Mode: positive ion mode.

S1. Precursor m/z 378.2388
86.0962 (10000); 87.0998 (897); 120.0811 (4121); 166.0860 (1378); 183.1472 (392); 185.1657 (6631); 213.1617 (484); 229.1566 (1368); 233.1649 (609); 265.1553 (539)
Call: Tentatively Ile-Val-Phe, CCC(C)C(N)C(=O)NC(C(=O)NC(Cc1ccccc1)C(=O)O)C(C)C or a related isomer (C20H31N3O4, [M+H]+). Class: Polypeptides. It comes off at 2.7 min.
Possible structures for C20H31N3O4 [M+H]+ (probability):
- Ile-Val-Phe, CCC(C)C(N)C(=O)NC(C(=O)NC(Cc1ccccc1)C(=O)O)C(C)C (13%)
- Leu-Val-Phe, CC(C)CC(N)C(=O)NC(C(=O)NC(Cc1ccccc1)C(=O)O)C(C)C (10%)
- Val-Leu-Phe, CC(C)CC(NC(=O)C(N)C(C)C)C(=O)NC(Cc1ccccc1)C(=O)O (7%)
- Val-Ile-Phe, CCC(C)C(NC(=O)C(N)C(C)C)C(=O)NC(Cc1ccccc1)C(=O)O (6%)
- none of these (64%)
Fragment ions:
- 86.0962 C5H12N+
- 120.0811 C8H10N+
- 166.0860 C9H12NO2+
- 185.1657 C10H21N2O+
- 229.1566 C14H19N3+•
- 233.1649 C14H21N2O+
- 265.1553 C14H21N2O3+

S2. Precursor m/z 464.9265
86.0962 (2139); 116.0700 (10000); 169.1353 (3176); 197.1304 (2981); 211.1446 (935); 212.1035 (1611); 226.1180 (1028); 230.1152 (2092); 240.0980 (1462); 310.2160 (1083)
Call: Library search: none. Formula: undetermined. By mass alone: 116.0700 C5H10NO2+, 86.0962 C5H12N+. It comes off at 2.7 min.

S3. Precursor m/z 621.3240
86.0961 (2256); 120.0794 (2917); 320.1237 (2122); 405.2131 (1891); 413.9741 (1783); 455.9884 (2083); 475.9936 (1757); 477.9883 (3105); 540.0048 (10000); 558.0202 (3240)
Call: Ion C29H45N6O9+, likely [M+H]+ of C29H44N6O9; structure open. Much of the strong signal is not assigned to this ion. It comes off at 2.7 min.

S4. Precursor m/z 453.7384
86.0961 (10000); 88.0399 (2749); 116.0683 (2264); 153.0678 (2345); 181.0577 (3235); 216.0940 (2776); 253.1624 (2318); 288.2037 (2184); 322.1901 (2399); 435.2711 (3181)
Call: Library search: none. Formula: undetermined. By mass alone: 88.0399 C3H6NO2+, 86.0961 C5H12N+. It comes off at 2.7 min.

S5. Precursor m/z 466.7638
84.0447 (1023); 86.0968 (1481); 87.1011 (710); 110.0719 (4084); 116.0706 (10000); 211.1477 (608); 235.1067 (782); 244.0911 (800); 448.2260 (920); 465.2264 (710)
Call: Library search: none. Formula: undetermined. By mass alone: 116.0706 C5H10NO2+, 86.0968 C5H12N+, 84.0447 C4H6NO+. It comes off at 2.8 min.

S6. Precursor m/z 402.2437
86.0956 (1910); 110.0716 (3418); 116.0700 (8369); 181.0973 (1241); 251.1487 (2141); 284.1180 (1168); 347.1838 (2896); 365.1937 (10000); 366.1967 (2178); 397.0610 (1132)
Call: Ion formula probably C19H36N3O4S+. A better scan would help confirm this. It comes off at 2.8 min.

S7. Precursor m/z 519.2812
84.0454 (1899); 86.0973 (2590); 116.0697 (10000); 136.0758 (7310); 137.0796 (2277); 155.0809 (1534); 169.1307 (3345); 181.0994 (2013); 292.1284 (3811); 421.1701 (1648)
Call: Ion formula probably C26H39N4O7+. It comes off at 2.8 min.
Fragment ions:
- 86.0973 C5H12N+
- 116.0697 C5H10NO2+
- 136.0758 C8H10NO+
- 155.0809 C7H11N2O2+
- 292.1284 C14H18N3O4+
- 421.1701 C19H25N4O7+ (loss of C7H14)

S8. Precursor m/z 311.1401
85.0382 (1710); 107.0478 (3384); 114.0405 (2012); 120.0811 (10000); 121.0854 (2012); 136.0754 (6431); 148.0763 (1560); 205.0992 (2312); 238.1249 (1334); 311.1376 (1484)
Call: Ion formula probably C18H19N2O3+. It comes off at 2.8 min.
Possible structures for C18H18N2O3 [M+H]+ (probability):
- cyclo(L-Tyr-Phe), O=C1NC(Cc2ccc(O)cc2)C(=O)NC1Cc1ccccc1 (15%)
- none of these (85%)
Fragment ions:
- 120.0811 C8H10N+
- 136.0754 C8H10NO+
- 148.0763 C9H10NO+
- 311.1376 C18H19N2O3+ precursor

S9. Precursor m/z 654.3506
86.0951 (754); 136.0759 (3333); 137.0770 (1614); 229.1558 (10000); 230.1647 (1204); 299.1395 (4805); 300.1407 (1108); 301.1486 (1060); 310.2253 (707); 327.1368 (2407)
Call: Ion formula probably C34H48N5O8+. It comes off at 2.8 min.
Possible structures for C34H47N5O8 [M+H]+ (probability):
- CC(C)CC(NC(=O)C1CCCN1C(=O)C(NC(=O)C(Cc1ccc(O)cc1)NC(=O)C(N)Cc1ccc(O)cc1)C(C)C)C(=O)O (32%)
- none of these (68%)
Fragment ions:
- 136.0759 C8H10NO+
- 229.1558 C11H21N2O3+
- 230.1647 C14H20N3+
- 299.1395 C17H19N2O3+
- 301.1486 C12H21N4O5+
- 327.1368 C23H19O2+

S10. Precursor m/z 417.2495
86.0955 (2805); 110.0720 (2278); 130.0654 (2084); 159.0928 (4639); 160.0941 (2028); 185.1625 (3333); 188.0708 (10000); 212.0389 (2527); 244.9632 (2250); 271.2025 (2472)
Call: Ion C22H33N4O4+, likely [M+H]+ of C22H32N4O4; structure open. It comes off at 2.8 min.

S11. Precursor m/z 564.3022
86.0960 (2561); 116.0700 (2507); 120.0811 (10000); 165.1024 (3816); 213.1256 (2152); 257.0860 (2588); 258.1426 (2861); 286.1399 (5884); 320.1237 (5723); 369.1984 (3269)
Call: Ion C27H42N5O8+, likely [M+H]+ of C27H41N5O8; structure open. Class: Polypeptides. A better scan would help confirm this. It comes off at 2.8 min.
Fragment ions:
- 86.0960 C5H12N+
- 116.0700 C5H10NO2+
- 120.0811 C8H10N+
- 165.1024 C9H13N2O+
- 213.1256 C13H15N3+•
- 286.1399 C12H20N3O5+
- 320.1237 C15H18N3O5+
- 369.1984 C13H29N4O8+

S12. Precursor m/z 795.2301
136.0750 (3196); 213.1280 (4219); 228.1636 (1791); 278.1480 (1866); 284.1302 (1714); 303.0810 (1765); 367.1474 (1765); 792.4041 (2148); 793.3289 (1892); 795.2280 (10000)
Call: Ion formula probably C34H44NaO20+. A better scan would help confirm this. It comes off at 2.8 min.

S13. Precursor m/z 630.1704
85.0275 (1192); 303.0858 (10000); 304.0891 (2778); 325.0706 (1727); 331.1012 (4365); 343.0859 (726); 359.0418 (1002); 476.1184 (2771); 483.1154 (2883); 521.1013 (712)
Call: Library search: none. Formula: undetermined. By mass alone: 85.0275 C4H5O2+. It comes off at 2.9 min.

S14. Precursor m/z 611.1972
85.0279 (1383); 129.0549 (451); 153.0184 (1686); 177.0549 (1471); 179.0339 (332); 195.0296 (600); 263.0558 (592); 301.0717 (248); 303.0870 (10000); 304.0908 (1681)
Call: Tentatively Hesperidin, COc1ccc(C2CC(=O)c3c(O)cc(OC4OC(COC5OC(C)C(O)C(O)C5O)C(O)C(O)C4O)cc3O2)cc1O or a related isomer (C28H34O15, [M+H]+). Class: Flavonoids. It comes off at 2.9 min.
Possible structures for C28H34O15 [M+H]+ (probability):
- Hesperidin, COc1ccc(C2CC(=O)c3c(O)cc(OC4OC(COC5OC(C)C(O)C(O)C5O)C(O)C(O)C4O)cc3O2)cc1O (52%)
- Neohesperidin, COc1ccc(C2CC(=O)c3c(O)cc(OC4OC(CO)C(O)C(O)C4OC4OC(C)C(O)C(O)C4O)cc3O2)cc1O (15%)
- none of these (33%)
Fragment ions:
- 85.0279 C4H5O2+
- 129.0549 C6H9O3+
- 153.0184 C7H5O4+
- 177.0549 C10H9O3+
- 195.0296 C9H7O5+
- 263.0558 C13H11O6+
- 303.0870 C16H15O6+

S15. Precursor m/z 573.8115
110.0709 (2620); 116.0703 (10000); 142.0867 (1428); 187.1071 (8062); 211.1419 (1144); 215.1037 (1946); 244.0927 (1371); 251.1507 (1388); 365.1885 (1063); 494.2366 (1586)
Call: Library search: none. Formula: undetermined. By mass alone: 142.0867 C7H12NO2+, 116.0703 C5H10NO2+, 110.0709 C5H8N3+. It comes off at 2.9 min.

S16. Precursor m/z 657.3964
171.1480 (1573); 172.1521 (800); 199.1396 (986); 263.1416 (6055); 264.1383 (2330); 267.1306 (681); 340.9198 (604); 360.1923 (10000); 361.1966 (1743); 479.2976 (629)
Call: Ion formula probably C34H53N6O7+. It comes off at 2.9 min.
Possible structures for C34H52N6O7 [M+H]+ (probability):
- CC(C)C(N)C(=O)NC(C(=O)NC(C(=O)N1CCCC1C(=O)N1CCCC1C(=O)NC(Cc1ccccc1)C(=O)O)C(C)C)C(C)C (21%)
- none of these (79%)
Fragment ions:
- 264.1383 C18H18NO+
- 267.1306 C8H19N4O6+
- 360.1923 C19H26N3O4+

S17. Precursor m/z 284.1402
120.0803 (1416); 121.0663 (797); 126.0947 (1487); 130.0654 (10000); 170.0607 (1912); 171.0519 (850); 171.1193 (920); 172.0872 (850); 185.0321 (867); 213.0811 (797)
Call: Tentatively cyclo(L-Trp-L-Pro), O=C1NC(Cc2c[nH]c3ccccc23)C(=O)N2CCCC12 or a related isomer (C16H17N3O2, [M+H]+). It comes off at 2.9 min.
Possible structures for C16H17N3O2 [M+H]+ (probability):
- cyclo(L-Trp-L-Pro), O=C1NC(Cc2c[nH]c3ccccc23)C(=O)N2CCCC12 (46%)
- CC=C1NC(=O)C(Cc2c[nH]c3ccccc23)N(C)C1=O (4%)
- none of these (50%)
Fragment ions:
- 120.0803 C8H10N+
- 130.0654 C9H8N+
- 170.0607 C11H8NO+
- 172.0872 C10H10N3+

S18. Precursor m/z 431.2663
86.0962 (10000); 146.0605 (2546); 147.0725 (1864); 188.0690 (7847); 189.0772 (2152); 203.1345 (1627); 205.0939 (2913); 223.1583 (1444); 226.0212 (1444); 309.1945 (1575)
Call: Ion formula probably C23H35N4O4+. It comes off at 2.9 min.
Fragment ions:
- 86.0962 C5H12N+
- 146.0605 C9H8NO+
- 188.0690 C9H8N4O+•
- 189.0772 C9H9N4O+
- 205.0939 C6H13N4O4+
- 309.1945 C20H25N2O+

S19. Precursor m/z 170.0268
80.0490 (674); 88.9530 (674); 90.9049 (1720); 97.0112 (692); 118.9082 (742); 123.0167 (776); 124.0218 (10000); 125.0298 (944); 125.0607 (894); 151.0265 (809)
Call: Ion C7H8NO2S+, likely [M+H]+ of C7H7NO2S; structure open. It comes off at 2.9 min.
Fragment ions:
- 80.0490 C5H6N+ (loss of C2H2O2S)
- 97.0112 C5H5S+ (loss of C2H3NO2)
- 124.0218 C6H6NS+ (loss of CH2O2)

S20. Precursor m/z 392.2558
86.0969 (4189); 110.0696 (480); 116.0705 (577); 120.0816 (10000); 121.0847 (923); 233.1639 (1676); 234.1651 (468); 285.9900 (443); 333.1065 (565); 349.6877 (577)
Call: The ion is C21H34N3O4+. A better scan would help confirm this. It comes off at 3.0 min.
Possible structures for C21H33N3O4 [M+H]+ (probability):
- Phe-Leu-Ile, CCC(C)C(NC(=O)C(CC(C)C)NC(=O)C(N)Cc1ccccc1)C(=O)O (13%)
- Phe-Ile-Ile, CCC(C)C(NC(=O)C(NC(=O)C(N)Cc1ccccc1)C(C)CC)C(=O)O (12%)
- Phe-Leu-Leu, CC(C)CC(NC(=O)C(CC(C)C)NC(=O)C(N)Cc1ccccc1)C(=O)O (10%)
- Phe-Ile-Leu, CCC(C)C(NC(=O)C(N)Cc1ccccc1)C(=O)NC(CC(C)C)C(=O)O (10%)
- Leu-Phe-Leu, CC(C)CC(N)C(=O)NC(Cc1ccccc1)C(=O)NC(CC(C)C)C(=O)O (5%)
- none of these (50%)
Fragment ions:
- 86.0969 C5H12N+
- 116.0705 C5H10NO2+
- 120.0816 C8H10N+
- 233.1639 C14H21N2O+

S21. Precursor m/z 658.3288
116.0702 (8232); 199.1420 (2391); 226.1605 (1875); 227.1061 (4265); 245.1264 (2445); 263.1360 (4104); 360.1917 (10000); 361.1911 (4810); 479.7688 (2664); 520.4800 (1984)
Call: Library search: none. Formula: undetermined. By mass alone: 116.0702 C5H10NO2+. It comes off at 3.0 min.

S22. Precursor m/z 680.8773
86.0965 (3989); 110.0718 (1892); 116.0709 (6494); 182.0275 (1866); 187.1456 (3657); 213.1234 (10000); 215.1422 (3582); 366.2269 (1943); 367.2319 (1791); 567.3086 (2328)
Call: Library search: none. Formula: undetermined. By mass alone: 116.0709 C5H10NO2+, 86.0965 C5H12N+. It comes off at 3.0 min.

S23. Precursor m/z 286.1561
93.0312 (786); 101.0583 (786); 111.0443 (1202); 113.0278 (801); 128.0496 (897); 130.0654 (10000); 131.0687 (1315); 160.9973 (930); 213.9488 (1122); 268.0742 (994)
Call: Ion C16H20N3O2+, likely [M+H]+ of C16H19N3O2; structure open. A better scan would help confirm this. It comes off at 3.0 min.
Fragment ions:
- 111.0443 C6H7O2+
- 128.0496 C9H6N+
- 130.0654 C9H8N+

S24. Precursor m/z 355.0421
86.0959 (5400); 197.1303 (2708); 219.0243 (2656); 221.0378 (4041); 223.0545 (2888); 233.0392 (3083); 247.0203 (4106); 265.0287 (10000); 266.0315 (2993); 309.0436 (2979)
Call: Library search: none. Candidate ion formulas, none certain: C14H15N2O5S2+, score 0.52; C10H13N4NaO7P+, score 0.15. The first would be C14H14N2O5S2 as [M+H]+. Assuming C14H15N2O5S2+: fragments: 265.0287 C11H9N2O4S+, 247.0203 C8H11N2O3S2+, 223.0545 C10H11N2O2S+, 221.0378 C10H9N2O2S+, 219.0243 C7H11N2O2S2+. It comes off at 3.0 min.

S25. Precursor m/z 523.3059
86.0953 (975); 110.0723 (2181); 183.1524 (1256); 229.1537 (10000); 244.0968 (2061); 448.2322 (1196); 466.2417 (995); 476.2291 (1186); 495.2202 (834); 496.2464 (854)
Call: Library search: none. Formula: undetermined. It comes off at 3.1 min.

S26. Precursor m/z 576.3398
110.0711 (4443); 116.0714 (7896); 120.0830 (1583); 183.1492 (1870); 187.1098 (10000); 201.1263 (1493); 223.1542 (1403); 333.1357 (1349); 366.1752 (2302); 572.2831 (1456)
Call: Ion formula probably C29H46N5O7+. A better scan would help confirm this. It comes off at 3.1 min.
Possible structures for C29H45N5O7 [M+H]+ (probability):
- CCC(C)C(NC(=O)C(Cc1ccccc1)NC(=O)C(CC(C)C)NC(=O)C(N)CO)C(=O)N1CCCC1C(=O)O (in silico) (7%)
- CCC(C)C(NC(=O)C(N)Cc1ccccc1)C(=O)NC(CO)C(=O)NC(C(=O)N1CCCC1C(=O)O)C(C)CC (in silico) (3%)
- none of these (90%)
Fragment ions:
- 110.0711 C5H8N3+
- 116.0714 C5H10NO2+
- 183.1492 C10H19N2O+
- 187.1098 C11H13N3+•
- 201.1263 C14H17O+
- 366.1752 C16H24N5O5+

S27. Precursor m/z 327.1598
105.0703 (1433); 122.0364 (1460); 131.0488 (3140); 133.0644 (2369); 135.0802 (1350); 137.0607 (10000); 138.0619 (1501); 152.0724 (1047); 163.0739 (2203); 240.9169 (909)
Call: The ion is C20H23O4+. It comes off at 3.1 min.

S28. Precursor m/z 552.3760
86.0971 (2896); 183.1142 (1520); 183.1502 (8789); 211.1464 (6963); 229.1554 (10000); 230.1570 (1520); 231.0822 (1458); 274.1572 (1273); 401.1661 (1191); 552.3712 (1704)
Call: Ion formula probably C28H50N5O6+. It comes off at 3.1 min.

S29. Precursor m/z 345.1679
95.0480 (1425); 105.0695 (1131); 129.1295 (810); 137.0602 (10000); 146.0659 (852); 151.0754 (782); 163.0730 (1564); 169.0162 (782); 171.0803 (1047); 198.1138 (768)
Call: Ion formula probably C20H25O5+. A better scan would help confirm this. It comes off at 3.1 min.
Possible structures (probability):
- Secoisolariciresinol, COc1cc(CC(CO)C(CO)Cc2ccc(O)c(OC)c2)ccc1O as [M+H-H2O]+ (21%)
- 3,4-Divanillyltetrahydrofuran, COc1cc(CC2COCC2Cc2ccc(O)c(OC)c2)ccc1O as [M+H]+ (11%)
- C=CCC1CC2(C(C)Cc3ccc(OC)c(O)c3)OCOC2=CC1=O as [M+H]+ (3%)
- none of these (65%)
Fragment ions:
- 105.0695 C8H9+
- 137.0602 C8H9O2+
- 151.0754 C9H11O2+
- 171.0803 C12H11O+

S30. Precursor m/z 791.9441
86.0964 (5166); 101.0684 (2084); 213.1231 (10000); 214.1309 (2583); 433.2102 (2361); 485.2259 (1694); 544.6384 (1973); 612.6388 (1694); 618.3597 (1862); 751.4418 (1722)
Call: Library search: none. Formula: undetermined. By mass alone: 86.0964 C5H12N+. It comes off at 3.2 min.

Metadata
Source given for the study: multiple bacteria species
Acquired on: maXis
Run details: extract: methanol; medium: fecal culture medium with bile salts; method: polar C18 reverse phase, positive ESI, maXis Q-ToF; time: 72 h anaerobic incubation; material: bacterial culture
Data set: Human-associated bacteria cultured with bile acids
